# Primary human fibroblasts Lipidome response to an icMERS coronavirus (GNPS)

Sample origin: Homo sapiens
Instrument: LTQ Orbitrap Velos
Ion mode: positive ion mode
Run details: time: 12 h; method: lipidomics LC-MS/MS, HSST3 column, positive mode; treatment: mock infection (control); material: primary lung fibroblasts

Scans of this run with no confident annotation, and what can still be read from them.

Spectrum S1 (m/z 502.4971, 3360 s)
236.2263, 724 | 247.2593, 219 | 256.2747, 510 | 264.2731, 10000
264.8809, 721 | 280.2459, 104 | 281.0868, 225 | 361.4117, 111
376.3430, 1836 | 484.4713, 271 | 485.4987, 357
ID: Ion formula probably C34H64NO+. This ion alone may not settle the call. Much of the strong signal is not assigned to this ion.

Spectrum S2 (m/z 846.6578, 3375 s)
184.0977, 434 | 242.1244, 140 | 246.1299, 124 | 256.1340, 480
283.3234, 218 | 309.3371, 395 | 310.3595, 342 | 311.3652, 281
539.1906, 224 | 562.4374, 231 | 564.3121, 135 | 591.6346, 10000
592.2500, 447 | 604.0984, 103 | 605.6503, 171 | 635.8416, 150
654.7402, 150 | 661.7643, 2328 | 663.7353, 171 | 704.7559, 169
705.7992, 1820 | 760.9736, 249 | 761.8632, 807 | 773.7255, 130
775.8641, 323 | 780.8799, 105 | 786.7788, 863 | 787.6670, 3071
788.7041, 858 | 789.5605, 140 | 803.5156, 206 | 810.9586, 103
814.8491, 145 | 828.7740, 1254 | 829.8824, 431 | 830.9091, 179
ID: Ion formula probably C54H88NO6+. A better scan would help confirm this. Confidence 0.73.

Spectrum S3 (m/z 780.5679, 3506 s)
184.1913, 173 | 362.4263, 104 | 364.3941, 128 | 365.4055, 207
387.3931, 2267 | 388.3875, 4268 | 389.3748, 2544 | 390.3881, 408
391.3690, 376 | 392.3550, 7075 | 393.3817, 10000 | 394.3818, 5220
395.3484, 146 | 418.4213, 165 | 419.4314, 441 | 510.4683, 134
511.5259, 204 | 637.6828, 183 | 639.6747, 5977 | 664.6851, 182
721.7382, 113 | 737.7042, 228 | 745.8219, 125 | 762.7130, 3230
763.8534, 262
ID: Ion formula probably C43H84KNO6P+. This ion alone may not settle the call. Much of the strong signal is not assigned to this ion.
